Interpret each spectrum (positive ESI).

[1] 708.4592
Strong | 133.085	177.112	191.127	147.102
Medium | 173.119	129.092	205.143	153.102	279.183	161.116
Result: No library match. No confident formula. Low-mass fragments fit 153.102 C8H13N2O+, 133.085 C6H13O3+. Eluted at 7.5 min.

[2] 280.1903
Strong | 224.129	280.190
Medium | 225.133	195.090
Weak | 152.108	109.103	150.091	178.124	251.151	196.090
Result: Ion formula probably C16H26NO3+. This scan alone may not settle the call. Eluted at 8.6 min.

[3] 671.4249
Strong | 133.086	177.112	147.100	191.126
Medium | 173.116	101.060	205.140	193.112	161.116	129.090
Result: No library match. No confident formula. Low-mass fragments fit 133.086 C6H13O3+, 129.090 C7H13O2+, 101.060 C5H9O2+. Eluted at 7.5 min.

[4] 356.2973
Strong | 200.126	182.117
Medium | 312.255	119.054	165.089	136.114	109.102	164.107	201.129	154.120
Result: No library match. No confident formula. Eluted at 8.4 min.

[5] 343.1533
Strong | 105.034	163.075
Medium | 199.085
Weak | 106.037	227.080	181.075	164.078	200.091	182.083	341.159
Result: Tentatively Di(propylene glycol) dibenzoate, CC(COCC(C)OC(=O)c1ccccc1)OC(=O)c1ccccc1 (C20H22O5, [M+H]+). Eluted at 8.6 min.
Chance of each structure for C20H22O5 [M+H]+: 51% Di(propylene glycol) dibenzoate, CC(COCC(C)OC(=O)c1ccccc1)OC(=O)c1ccccc1; 11% 2-(2-benzoyloxypropoxy)propyl benzoate, CC(COC(=O)c1ccccc1)OCC(C)OC(=O)c1ccccc1; 7% 3-(3-benzoyloxypropoxy)propyl benzoate, O=C(OCCCOCCCOC(=O)c1ccccc1)c1ccccc1; 6% 2-(1-benzoyloxypropan-2-yloxy)propyl benzoate, CC(COC(=O)c1ccccc1)OC(C)COC(=O)c1ccccc1; 25% something else

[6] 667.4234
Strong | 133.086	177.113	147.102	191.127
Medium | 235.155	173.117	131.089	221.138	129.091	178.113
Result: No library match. No confident formula. Low-mass fragments fit 173.117 C9H17O3+, 129.091 C7H13O2+. Eluted at 7.4 min.

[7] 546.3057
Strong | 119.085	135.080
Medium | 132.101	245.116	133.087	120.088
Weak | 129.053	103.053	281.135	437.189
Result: Ion formula probably C30H44NO8+. This scan alone may not settle the call. Eluted at 7.6 min.

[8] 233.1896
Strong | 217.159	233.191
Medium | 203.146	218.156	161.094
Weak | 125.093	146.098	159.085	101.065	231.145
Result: Likely formula C16H24O ([M+H]+, ion C16H25O+). This scan alone may not settle the call. Eluted at 8.9 min.

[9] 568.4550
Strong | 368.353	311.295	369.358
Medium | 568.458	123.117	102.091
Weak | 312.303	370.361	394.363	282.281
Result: Likely formula C33H61NO6 ([M+H]+, ion C33H62NO6+). Eluted at 8.4 min.
Chance of each structure for C33H61NO6 [M+H]+: 21% CCCCCCCCCCCCCCCCCC(=O)OCCN1C(C)(C)CC(OC(=O)CCC(=O)O)CC1(C)C (in silico); 79% something else

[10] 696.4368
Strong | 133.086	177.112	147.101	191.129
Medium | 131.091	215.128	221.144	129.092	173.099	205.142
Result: Ion formula probably C30H66NO16+. This scan alone may not settle the call. Eluted at 7.3 min.

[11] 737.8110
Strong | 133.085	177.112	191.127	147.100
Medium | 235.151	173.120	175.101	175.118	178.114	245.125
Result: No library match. No confident formula. Low-mass fragments fit 133.085 C6H13O3+. Eluted at 7.4 min.

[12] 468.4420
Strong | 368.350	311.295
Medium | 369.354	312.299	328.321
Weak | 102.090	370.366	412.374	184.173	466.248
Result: The ion is C29H58NO3+. This scan alone may not settle the call. Eluted at 8.2 min.

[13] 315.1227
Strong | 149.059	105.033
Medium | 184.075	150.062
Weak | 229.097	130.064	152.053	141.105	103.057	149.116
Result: Likely Diethylene glycol dibenzoate, O=C(OCCOCCOC(=O)c1ccccc1)c1ccccc1 (C18H18O5, [M+H]+). This scan alone may not settle the call. Eluted at 7.9 min.
Chance of each structure for C18H18O5 [M+H]+: 72% Diethylene glycol dibenzoate, O=C(OCCOCCOC(=O)c1ccccc1)c1ccccc1; 6% 2-[2-(2-benzoyloxyethoxy)ethyl]benzoic acid, O=C(OCCOCCc1ccccc1C(=O)O)c1ccccc1; 22% something else

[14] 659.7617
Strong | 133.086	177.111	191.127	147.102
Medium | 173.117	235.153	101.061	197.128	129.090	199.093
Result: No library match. No confident formula. Low-mass fragments fit 173.117 C9H17O3+, 133.086 C6H13O3+. Eluted at 7.4 min.

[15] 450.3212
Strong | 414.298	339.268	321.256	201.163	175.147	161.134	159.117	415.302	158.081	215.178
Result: The ion is C26H44NO5+. Eluted at 7.4 min.

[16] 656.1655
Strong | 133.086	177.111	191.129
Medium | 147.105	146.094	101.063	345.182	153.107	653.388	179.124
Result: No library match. No confident formula. Low-mass fragments fit 133.086 C6H13O3+. Eluted at 7.5 min.

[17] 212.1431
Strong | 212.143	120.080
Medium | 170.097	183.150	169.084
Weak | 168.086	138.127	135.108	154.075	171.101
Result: Tentatively N-phenyl-4-propan-2-ylaniline, CC(C)c1ccc(Nc2ccccc2)cc1 (C15H17N, [M+H]+). This scan alone may not settle the call. Eluted at 8.8 min.
Chance of each structure for C15H17N [M+H]+: 51% N-phenyl-4-propan-2-ylaniline, CC(C)c1ccc(Nc2ccccc2)cc1; 49% something else

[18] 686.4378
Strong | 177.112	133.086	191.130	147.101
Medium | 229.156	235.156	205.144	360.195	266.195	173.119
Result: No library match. No confident formula. Low-mass fragments fit 147.101 C7H15O3+. Eluted at 7.5 min.

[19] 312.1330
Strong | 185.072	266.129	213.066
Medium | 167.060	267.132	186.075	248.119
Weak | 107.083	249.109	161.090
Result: The ion is C17H18N3O3+. This scan alone may not settle the call. Eluted at 8.7 min.

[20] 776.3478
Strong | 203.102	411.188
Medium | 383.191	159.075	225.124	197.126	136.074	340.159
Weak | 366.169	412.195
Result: Likely formula C35H49N7O13 ([M+H]+, ion C35H50N7O13+). Eluted at 7.8 min.

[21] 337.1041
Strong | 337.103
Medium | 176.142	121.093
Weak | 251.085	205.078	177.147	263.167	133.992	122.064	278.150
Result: The ion is C18H18NaO5+. This ion alone may not settle the call. Eluted at 7.9 min.

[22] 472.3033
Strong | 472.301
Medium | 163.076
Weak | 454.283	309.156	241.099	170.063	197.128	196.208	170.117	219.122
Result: Ion formula probably C26H43NNaO5+. This scan alone may not settle the call. Eluted at 8.6 min.

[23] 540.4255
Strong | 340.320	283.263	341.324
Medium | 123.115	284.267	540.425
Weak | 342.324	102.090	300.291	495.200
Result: Ion formula probably C31H58NO6+. This scan alone may not settle the call. Eluted at 8.0 min.

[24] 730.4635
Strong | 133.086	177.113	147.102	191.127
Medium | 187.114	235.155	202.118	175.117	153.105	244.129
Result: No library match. No confident formula. Eluted at 7.4 min.

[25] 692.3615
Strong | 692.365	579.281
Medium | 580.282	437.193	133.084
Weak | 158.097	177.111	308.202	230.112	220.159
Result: Likely formula C35H51N5O8 ([M+Na]+, ion C35H51N5NaO8+). Likely class: Polypeptides. This ion alone may not settle the call. Eluted at 7.7 min.

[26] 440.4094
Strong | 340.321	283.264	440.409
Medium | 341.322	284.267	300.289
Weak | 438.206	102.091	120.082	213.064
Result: Likely formula C27H53NO3 ([M+H]+, ion C27H54NO3+). Likely class: Fatty Acyls. This scan alone may not settle the call. Eluted at 7.7 min.
Chance of each structure for C27H53NO3 [M+H]+: 19% CCCCCCCCCCCCCCCC(=O)OCCN1C(C)(C)CC(O)CC1(C)C (in silico); 81% something else

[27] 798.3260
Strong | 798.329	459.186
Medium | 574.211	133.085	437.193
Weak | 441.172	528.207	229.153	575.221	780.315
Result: Likely formula C35H49N7O13 ([M+Na]+, ion C35H49N7NaO13+). This ion alone may not settle the call. Eluted at 7.8 min.

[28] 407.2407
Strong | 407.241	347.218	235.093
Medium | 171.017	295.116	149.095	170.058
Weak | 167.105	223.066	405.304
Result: Ion formula probably C21H36NaO6+. This scan alone may not settle the call. Eluted at 8.7 min.

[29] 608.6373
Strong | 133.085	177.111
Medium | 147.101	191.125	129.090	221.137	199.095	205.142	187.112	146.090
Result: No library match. No confident formula. Low-mass fragments fit 147.101 C7H15O3+, 129.090 C7H13O2+. Eluted at 7.4 min.

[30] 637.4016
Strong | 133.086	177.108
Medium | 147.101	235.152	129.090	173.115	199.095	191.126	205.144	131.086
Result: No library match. No confident formula. Low-mass fragments fit 147.101 C7H15O3+, 133.086 C6H13O3+, 131.086 C10H11+. Eluted at 7.4 min.

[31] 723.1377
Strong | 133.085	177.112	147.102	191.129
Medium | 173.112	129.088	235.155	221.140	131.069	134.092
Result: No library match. No confident formula. Low-mass fragments fit 133.085 C6H13O3+. Eluted at 7.4 min.

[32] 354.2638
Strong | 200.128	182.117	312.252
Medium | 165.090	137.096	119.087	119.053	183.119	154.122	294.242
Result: The ion is C20H36NO4+. This scan alone may not settle the call. Eluted at 8.5 min.

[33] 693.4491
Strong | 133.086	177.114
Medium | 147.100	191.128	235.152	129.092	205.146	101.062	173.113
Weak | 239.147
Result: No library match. No confident formula. Eluted at 7.5 min.

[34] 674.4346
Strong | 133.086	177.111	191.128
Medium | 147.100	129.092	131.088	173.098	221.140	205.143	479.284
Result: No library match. No confident formula. Low-mass fragments fit 133.086 C6H13O3+. Eluted at 7.3 min.

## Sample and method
Source: Staphylococcus aureus
MS platform: maXis
Sample: material: culture XAD16 extract; treatment: monoculture; extract: methanol-water (4:1); medium: BHI with XAD16; strain: JE2; method: C18 reversed phase, maXis Q-TOF, ESI positive; setting: anaerobic
Dataset: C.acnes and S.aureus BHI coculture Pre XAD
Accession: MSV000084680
